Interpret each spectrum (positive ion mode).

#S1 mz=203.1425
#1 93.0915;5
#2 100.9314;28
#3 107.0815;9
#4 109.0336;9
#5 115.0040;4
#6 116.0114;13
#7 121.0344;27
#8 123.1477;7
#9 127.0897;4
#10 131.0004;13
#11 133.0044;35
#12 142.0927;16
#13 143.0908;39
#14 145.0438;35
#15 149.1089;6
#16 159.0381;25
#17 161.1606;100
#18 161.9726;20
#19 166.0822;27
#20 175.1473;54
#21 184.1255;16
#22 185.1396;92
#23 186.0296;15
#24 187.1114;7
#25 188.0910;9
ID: Losses from the precursor: CO to 175.1473. Observed at 45.8 min.

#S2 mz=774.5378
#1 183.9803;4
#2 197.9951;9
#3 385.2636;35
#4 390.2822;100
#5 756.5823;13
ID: Best ion formula, uncertain: C45H77NO7P+. Observed at 55.2 min.

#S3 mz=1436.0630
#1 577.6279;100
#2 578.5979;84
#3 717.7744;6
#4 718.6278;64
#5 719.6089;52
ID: Best ion formula, uncertain: C78H153N2O16P2+. This ion alone may not settle the call. Some main peaks are unassigned, so the spectrum may be mixed. Observed at 56.0 min.

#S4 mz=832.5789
#1 95.0854;5 (C7H11+)
#2 109.1011;3
#3 119.0855;3
#4 146.9820;100 (C2H5NaO4P+)
#5 184.0735;34
#6 203.1796;3
#7 341.3052;16 (C21H41O3+)
#8 469.2696;3
#9 489.2380;9 (C25H39NaO6P+)
#10 627.5349;11
#11 649.5174;60
#12 650.5224;8
ID: C46H84NNaO8P+; most likely C46H84NO8P as [M+Na]+. No structure assigned. Likely class: Glycerophospholipids. Observed at 56.2 min.

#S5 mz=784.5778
#1 146.9820;56 (C2H5NaO4P+)
#2 184.0735;100
#3 441.2385;3
#4 579.5352;28
#5 601.5175;26
#6 725.5096;7 (C39H75NaO8P+)
ID: Best ion formula, uncertain: C42H84NNaO8P+. Likely class: Glycerophospholipids. Observed at 58.1 min.

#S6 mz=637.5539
#1 91.0540;10 (C7H7+)
#2 93.0696;19 (C7H9+)
#3 95.0853;33 (C7H11+)
#4 97.0647;19 (C6H9O+)
#5 97.1010;13 (C7H13+)
#6 105.0700;7 (C8H9+)
#7 107.0854;16 (C8H11+)
#8 109.1011;19 (C8H13+)
#9 111.1165;5 (C8H15+)
#10 117.0698;8 (C9H9+)
#11 119.0854;8 (C9H11+)
#12 121.1012;24 (C9H13+)
#13 123.1168;8 (C9H15+)
#14 131.0856;10 (C10H11+)
#15 133.1011;8 (C10H13+)
#16 135.1169;21 (C10H15+)
#17 145.1016;7 (C11H13+)
#18 149.1326;8 (C11H17+)
#19 157.1015;4
#20 159.1168;6 (C12H15+)
#21 171.1169;4
#22 173.1325;3
#23 307.2997;100 (C21H39O+)
#24 311.2372;5 (C22H31O+)
#25 525.1808;6
#26 581.2444;14
#27 619.5455;8 (C43H71O2+)
#28 637.5558;41 (precursor)
ID: Best ion formula, uncertain: C43H73O3+. Observed at 58.4 min.

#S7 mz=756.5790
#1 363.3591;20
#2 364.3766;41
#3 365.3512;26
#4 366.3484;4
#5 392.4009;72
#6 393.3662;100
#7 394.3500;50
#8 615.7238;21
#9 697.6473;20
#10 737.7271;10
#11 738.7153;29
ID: Best ion formula, uncertain: C43H81NO7P+. What was isolated is the M+2 isotope of that ion. Observed at 59.2 min.

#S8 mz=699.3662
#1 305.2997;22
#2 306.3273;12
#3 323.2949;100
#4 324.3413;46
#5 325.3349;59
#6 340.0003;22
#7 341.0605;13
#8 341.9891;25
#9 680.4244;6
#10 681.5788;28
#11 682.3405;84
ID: Losses from the precursor: NH3 to 682.3405. Candidate ion formulas, none certain: C32H56N2NaO13+ (62% of fragment height). Observed at 59.3 min.

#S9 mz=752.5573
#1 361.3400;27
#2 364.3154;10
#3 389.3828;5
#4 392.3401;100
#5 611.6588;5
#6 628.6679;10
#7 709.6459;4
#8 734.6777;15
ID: Best ion formula, uncertain: C43H79NO7P+. This scan alone may not settle the call. Observed at 59.7 min.

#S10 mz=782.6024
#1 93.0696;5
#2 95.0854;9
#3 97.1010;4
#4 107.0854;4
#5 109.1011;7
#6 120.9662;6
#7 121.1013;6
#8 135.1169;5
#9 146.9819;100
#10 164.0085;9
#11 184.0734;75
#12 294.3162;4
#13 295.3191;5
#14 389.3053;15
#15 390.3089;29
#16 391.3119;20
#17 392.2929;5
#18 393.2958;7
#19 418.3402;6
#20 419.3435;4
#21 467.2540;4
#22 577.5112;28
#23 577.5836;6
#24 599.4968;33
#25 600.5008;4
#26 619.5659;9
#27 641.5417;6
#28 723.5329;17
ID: Losses from the precursor: C3H9N to 723.5329. Small ions: 121.1013 C9H13+, 109.1011 C8H13+, 95.0854 C7H11+. Observed at 59.9 min.

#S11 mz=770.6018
#1 146.9821;18 (C2H5NaO4P+)
#2 184.0736;35
#3 565.5565;33 (C37H73O3+)
#4 587.5386;10
#5 711.5308;100 (C39H77NaO7P+)
#6 770.6042;30 (precursor)
ID: Best ion formula, uncertain: C42H86NNaO7P+. Observed at 60.7 min.

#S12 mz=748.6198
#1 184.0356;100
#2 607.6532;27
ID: Best ion formula, uncertain: C42H87NO7P+. This scan alone may not settle the call. Observed at 61.3 min.

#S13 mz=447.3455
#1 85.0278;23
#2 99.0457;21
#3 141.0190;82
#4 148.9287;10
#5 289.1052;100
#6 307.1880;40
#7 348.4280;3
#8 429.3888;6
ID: Best ion formula, uncertain: C28H47O4+. Observed at 61.8 min.

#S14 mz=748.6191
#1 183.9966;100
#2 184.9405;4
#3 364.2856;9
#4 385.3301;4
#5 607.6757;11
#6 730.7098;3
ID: Best ion formula, uncertain: C42H87NO7P+. This ion alone may not settle the call. Some main peaks are unassigned, so the spectrum may be mixed. Observed at 62.4 min.

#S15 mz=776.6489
#1 184.0370;100 (C4H11NO5P+)
#2 184.9737;4
#3 591.6318;4
#4 635.7227;9
ID: Tentatively the lipid PC O-36:0 (C44H90NO7P, [M+H]+). Observed at 63.5 min.

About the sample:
Organism or sample type: Homo sapiens
Mass spectrometer: LTQ Orbitrap Velos
Sample: treatment: MERS-CoV delta4b mutant infection; material: Calu-3 2B4 cells; method: lipidomics, positive mode; time: 3 hours
Project: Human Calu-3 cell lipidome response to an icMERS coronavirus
